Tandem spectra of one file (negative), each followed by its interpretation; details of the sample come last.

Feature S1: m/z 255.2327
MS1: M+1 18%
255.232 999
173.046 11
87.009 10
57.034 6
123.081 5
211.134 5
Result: Best ion formula, uncertain: C16H31O2-. A better scan would help confirm this. Observed at 28.7 min. Collision energy 30.

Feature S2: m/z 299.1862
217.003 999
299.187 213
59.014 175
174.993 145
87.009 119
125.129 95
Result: Best ion formula, uncertain: C16H27O5-. This ion alone may not settle the call. Some main peaks are unassigned, so the spectrum may be mixed. The spectrum may be mixed. Observed at 28.7 min. Collision energy 30.

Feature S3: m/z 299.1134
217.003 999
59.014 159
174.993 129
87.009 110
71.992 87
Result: Best ion formula, uncertain: C14H19O7-. This ion alone may not settle the call. Some main peaks are unassigned, so the spectrum may be mixed. The spectrum may be mixed. Observed at 28.7 min. Collision energy 30.

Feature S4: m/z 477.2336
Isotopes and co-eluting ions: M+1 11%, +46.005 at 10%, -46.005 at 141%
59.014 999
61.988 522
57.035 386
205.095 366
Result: Best ion formula, uncertain: C22H37O11-. A better scan would help confirm this. Estimated probability 0.71. Observed at 28.7 min. Collision energy 30.

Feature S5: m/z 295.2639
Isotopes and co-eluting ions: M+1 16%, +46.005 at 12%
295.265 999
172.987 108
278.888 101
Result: Best ion formula, uncertain: C19H35O2-. A better scan would help confirm this. Observed at 28.7 min. Collision energy 30.

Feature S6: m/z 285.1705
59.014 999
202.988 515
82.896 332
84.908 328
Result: Best ion formula, uncertain: C15H25O5-. The spectrum may be mixed. Observed at 28.7 min. Collision energy 30.

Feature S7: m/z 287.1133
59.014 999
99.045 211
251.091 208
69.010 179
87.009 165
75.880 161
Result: Fragments: 99.045 C5H7O2-, 87.009 C3H3O3-, 59.014 C2H3O2-. Best ion formula, uncertain: C13H19O7-. Estimated probability 0.56. The spectrum may be mixed. Observed at 28.7 min. Collision energy 30.

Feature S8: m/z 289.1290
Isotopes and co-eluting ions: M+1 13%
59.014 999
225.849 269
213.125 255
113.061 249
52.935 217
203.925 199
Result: Best ion formula, uncertain: C13H21O7-. A better scan would help confirm this. Estimated probability 0.88. Observed at 28.7 min. Collision energy 30.

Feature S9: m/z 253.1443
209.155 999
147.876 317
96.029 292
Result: Neutral losses: CO2 to 209.155. C14H21O4-; most likely C14H22O4 as [M-H]-. No structure assigned. Estimated probability 0.75. The spectrum may be mixed. Observed at 28.7 min. Collision energy 30.
Candidates for C14H22O4 [M-H]-, with the chance of each: C=C1C(=O)OC(CCCCCCCC)C1C(=O)O, p=0.26; 4-methyl-2-octyl-5-oxo-2H-furan-3-carboxylic acid, CCCCCCCCC1OC(=O)C(C)=C1C(=O)O, p=0.03; other, p=0.71

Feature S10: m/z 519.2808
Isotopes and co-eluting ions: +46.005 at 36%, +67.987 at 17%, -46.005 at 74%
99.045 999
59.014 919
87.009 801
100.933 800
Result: Best ion formula, uncertain: C25H43O11-. This ion alone may not settle the call. Estimated probability 0.58. Observed at 28.7 min. Collision energy 30.

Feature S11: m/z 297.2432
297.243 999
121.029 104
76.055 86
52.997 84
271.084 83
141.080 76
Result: Ion formula C18H33O3-; adduct and structure open. A better scan would help confirm this. The spectrum may be mixed. Observed at 28.7 min. Collision energy 30.

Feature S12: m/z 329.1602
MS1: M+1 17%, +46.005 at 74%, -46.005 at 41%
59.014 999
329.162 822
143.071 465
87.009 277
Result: Best ion formula, uncertain: C16H25O7-. A better scan would help confirm this. Estimated probability 0.83. Observed at 28.7 min. Collision energy 30.

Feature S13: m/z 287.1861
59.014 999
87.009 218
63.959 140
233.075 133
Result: Main product ions: 87.009 C3H3O3-, 59.014 C2H3O2-. C15H27O5-; most likely C15H28O5 as [M-H]-. No structure assigned. Estimated probability 0.73. The spectrum may be mixed. Observed at 28.7 min. Collision energy 30.

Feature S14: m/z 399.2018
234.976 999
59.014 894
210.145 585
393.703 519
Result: Best ion formula, uncertain: C20H31O8-. A better scan would help confirm this. Some main peaks are unassigned, so the spectrum may be mixed. The spectrum may be mixed. Observed at 28.7 min. Collision energy 30.

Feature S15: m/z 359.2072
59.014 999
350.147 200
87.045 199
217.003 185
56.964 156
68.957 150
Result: Best ion formula, uncertain: C18H31O7-. A better scan would help confirm this. Estimated probability 0.85. The spectrum may be mixed. Observed at 28.7 min. Collision energy 30.

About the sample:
Species: Caenorhabditis elegans
Mass spectrometer: Thermo Orbitrap ID-X Tribrid
Genotype: wild type
Method: negative mode lipidomics, C18
Medium: NGM plates with OP50, 51 mM NaCl
Material: whole worms (day 1 adults)
Time: day 1 adult
Run details: sample source: C.Elegans tissue
Dataset: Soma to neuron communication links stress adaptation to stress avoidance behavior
